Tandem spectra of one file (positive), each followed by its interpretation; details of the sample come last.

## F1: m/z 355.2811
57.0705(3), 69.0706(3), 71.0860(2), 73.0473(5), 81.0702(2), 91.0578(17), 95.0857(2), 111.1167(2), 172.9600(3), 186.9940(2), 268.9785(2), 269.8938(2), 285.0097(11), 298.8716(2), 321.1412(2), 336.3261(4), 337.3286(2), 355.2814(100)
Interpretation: Small ions: 111.1167 C8H15+, 95.0857 C7H11+, 81.0702 C6H9+, 71.0860 C5H11+, 69.0706 C5H9+, 57.0705 C4H9+. It comes off at 1449 s.

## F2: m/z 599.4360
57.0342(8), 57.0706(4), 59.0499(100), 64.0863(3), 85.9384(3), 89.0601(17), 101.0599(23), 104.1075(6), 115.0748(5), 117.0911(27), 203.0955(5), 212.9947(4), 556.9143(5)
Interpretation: Tentatively CC(O)COC(C)COC(C)COC(C)COC(C)COCC(C)OCC(C)OCC(C)OCC(C)OCC(C)O or a related isomer (C30H62O11, [M+H]+). Likely class: Organooxygen compounds. It comes off at 1447 s.
Structure candidates for C30H62O11 [M+H]+, most likely first: 30% PPG (10), CC(O)COC(C)COC(C)COC(C)COC(C)COC(C)COC(C)COC(C)COC(C)COC(C)CO; 13% CC(O)COC(C)COC(C)COC(C)COC(C)COCC(C)OCC(C)OCC(C)OCC(C)OCC(C)O; 57% none of these
Assigned peaks: 117.0911 C6H13O2+; 115.0748 C6H11O2+; 101.0599 C5H9O2+; 89.0601 C4H9O2+; 59.0499 C3H7O+; 57.0706 C4H9+; 57.0342 C3H5O+

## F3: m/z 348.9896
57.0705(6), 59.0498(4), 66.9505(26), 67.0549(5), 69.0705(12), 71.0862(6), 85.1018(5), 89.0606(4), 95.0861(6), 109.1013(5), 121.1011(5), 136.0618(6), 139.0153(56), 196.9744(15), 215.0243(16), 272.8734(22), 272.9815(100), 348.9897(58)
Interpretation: Ion formula C9H18Cl3NaO4P+; adduct and structure open. It comes off at 1451 s.

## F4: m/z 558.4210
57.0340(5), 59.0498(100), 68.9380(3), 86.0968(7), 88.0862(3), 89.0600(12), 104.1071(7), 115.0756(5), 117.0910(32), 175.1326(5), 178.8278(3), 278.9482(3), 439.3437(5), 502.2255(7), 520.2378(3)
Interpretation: [M+NH4]+ of C27H56O10; best candidate, uncertain: PPG (9), CC(O)COC(C)COC(C)COC(C)COC(C)COC(C)COC(C)COC(C)COC(C)CO. Likely class: Organooxygen compounds. It comes off at 1452 s.
Structure candidates for C27H56O10 [M+NH4]+, most likely first: 57% PPG (9), CC(O)COC(C)COC(C)COC(C)COC(C)COC(C)COC(C)COC(C)COC(C)CO; 43% none of these
Assigned peaks: 439.3437 C26H47O5+; 175.1326 C9H19O3+; 117.0910 C6H13O2+; 115.0756 C6H11O2+; 89.0600 C4H9O2+; 59.0498 C3H7O+; 57.0340 C3H5O+

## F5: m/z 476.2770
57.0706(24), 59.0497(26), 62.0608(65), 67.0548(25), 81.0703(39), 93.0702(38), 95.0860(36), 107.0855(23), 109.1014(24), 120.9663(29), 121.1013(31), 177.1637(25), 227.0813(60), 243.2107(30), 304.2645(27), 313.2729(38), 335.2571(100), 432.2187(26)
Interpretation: Small ions: 121.1013 C9H13+, 109.1014 C8H13+, 107.0855 C8H11+, 95.0860 C7H11+, 93.0702 C7H9+, 81.0703 C6H9+, 67.0548 C5H7+, 59.0497 C3H7O+, 57.0706 C4H9+. It comes off at 1448 s.

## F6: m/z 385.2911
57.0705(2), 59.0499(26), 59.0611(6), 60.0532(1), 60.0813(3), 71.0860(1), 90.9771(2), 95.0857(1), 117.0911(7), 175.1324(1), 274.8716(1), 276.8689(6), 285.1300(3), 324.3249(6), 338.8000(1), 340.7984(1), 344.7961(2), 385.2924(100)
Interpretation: Small ions: 117.0911 C6H13O2+, 60.0813 C3H10N+, 57.0705 C4H9+. It comes off at 1447 s.

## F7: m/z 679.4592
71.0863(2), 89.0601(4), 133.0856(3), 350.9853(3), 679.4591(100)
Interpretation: [M+Na]+ of C33H68O12, probably PPG (11), CC(O)COC(C)COC(C)COC(C)COC(C)COC(C)COC(C)COC(C)COC(C)COC(C)COC(C)CO. This ion alone may not settle the call. It comes off at 1453 s.
Assigned peaks: 679.4591 precursor; 133.0856 C6H13O3+; 89.0601 C4H9O2+ (*COC(C)CO); 71.0863 C5H11+

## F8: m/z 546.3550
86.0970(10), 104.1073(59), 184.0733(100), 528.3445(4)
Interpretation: Probably LPC 20:3, C28H52NO7P, as [M+H]+. It comes off at 1449 s.
Assigned peaks: 528.3445 C28H51NO6P+; 184.0733 C5H15NO4P+; 104.1073 C5H14NO+; 86.0970 C5H12N+

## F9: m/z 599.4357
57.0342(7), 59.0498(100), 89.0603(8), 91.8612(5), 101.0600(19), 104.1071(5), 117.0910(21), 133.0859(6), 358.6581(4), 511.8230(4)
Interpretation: Tentatively CC(O)COC(C)COC(C)COC(C)COC(C)COCC(C)OCC(C)OCC(C)OCC(C)OCC(C)O or a related isomer (C30H62O11, [M+H]+). It comes off at 1453 s.
Structure candidates for C30H62O11 [M+H]+, most likely first: 30% PPG (10), CC(O)COC(C)COC(C)COC(C)COC(C)COC(C)COC(C)COC(C)COC(C)COC(C)CO; 13% CC(O)COC(C)COC(C)COC(C)COC(C)COCC(C)OCC(C)OCC(C)OCC(C)OCC(C)O; 57% none of these
Assigned peaks: 133.0859 C6H13O3+; 117.0910 C6H13O2+; 101.0600 C5H9O2+; 89.0603 C4H9O2+; 59.0498 C3H7O+; 57.0342 C3H5O+

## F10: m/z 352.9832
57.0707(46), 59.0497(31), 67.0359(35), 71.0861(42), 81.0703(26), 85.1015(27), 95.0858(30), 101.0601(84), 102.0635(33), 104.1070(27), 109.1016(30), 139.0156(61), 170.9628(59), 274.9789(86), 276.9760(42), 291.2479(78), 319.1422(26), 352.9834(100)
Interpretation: Small ions: 109.1016 C8H13+, 104.1070 C5H14NO+, 101.0601 C5H9O2+, 95.0858 C7H11+, 85.1015 C6H13+, 81.0703 C6H9+, 71.0861 C5H11+, 59.0497 C3H7O+. Possible markers: 104.1070 (choline). It comes off at 1448 s.

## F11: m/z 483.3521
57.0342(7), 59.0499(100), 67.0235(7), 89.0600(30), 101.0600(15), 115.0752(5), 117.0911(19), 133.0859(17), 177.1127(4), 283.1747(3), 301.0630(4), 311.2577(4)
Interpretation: Likely PPG (8), CC(O)COC(C)COC(C)COC(C)COC(C)COC(C)COC(C)COC(C)CO or a close isomer (C24H50O9, [M+H]+). Likely class: Organooxygen compounds. It comes off at 1453 s.
Structure candidates for C24H50O9 [M+H]+, most likely first: 25% PPG (8), CC(O)COC(C)COC(C)COC(C)COC(C)COC(C)COC(C)COC(C)CO; 12% CC(O)COC(C)COC(C)COC(C)COCC(C)OCC(C)OCC(C)OCC(C)O; 63% none of these
Assigned peaks: 133.0859 C6H13O3+; 117.0911 C6H13O2+; 115.0752 C6H11O2+; 101.0600 C5H9O2+; 89.0600 C4H9O2+; 59.0499 C3H7O+; 57.0342 C3H5O+

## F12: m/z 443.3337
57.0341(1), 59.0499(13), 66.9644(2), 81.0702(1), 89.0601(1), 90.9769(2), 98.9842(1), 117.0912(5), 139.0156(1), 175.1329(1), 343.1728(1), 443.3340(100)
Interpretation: Tentative composition C23H48NaO6+. It comes off at 1449 s.
Structure candidates for C23H48O6 [M+Na]+, most likely first: 9% CCCCCCCCOC(C)COC(C)COC(C)COC(C)COC(C)CO; 7% CCCCCCCCOCC(C)OCC(C)OCC(C)OCC(C)OCC(C)O (in silico); 4% CCCCOCC(C)OCC(C)OCC(C)OCC(C)OCC(C)OCCCC; 80% none of these
Assigned peaks: 443.3340 precursor; 175.1329 C9H19O3+; 117.0912 C6H13O2+; 81.0702 C6H9+; 59.0499 C3H7O+; 57.0341 C3H5O+

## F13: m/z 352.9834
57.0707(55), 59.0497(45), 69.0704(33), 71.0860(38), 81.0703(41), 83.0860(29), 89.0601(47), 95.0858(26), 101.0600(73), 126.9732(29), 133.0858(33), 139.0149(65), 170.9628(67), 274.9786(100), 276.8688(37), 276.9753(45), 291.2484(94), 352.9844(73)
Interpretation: Small ions: 133.0858 C6H13O3+, 101.0600 C5H9O2+, 95.0858 C7H11+, 89.0601 C4H9O2+, 83.0860 C6H11+, 81.0703 C6H9+, 71.0860 C5H11+, 69.0704 C5H9+, 59.0497 C3H7O+. Possible markers: 133.0858 (polyethylene glycol unit), 89.0601 (polyethylene glycol unit). It comes off at 1454 s.

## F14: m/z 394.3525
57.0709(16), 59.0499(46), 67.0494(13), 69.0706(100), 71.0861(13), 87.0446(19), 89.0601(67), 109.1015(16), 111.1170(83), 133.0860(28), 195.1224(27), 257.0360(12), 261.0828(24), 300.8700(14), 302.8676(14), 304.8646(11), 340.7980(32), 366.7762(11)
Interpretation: Ion C21H48NO5+, likely [M+NH4]+ of C21H44O5; structure open. It comes off at 1445 s.
Assigned peaks: 195.1224 C8H19O5+; 111.1170 C8H15+; 109.1015 C8H13+; 87.0446 C4H7O2+; 71.0861 C5H11+; 69.0706 C5H9+; 59.0499 C3H7O+; 57.0709 C4H9+

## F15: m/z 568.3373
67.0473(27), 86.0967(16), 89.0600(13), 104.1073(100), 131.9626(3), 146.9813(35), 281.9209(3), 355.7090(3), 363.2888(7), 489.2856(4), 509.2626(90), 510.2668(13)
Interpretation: Probably LPC 20:3, C28H52NO7P, as [M+Na]+. This scan alone may not settle the call. It comes off at 1444 s.
Assigned peaks: 363.2888 C21H40NaO3+; 146.9813 C2H5NaO4P+; 104.1073 C5H14NO+; 86.0967 C5H12N+

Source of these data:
Organism: Bathymodiolus brooksi
Acquired on: Q Exactive
Preparation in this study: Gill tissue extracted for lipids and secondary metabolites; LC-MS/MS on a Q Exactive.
Material: gill tissue
Project: Bathymodiolus comp
Keywords: metabolomics
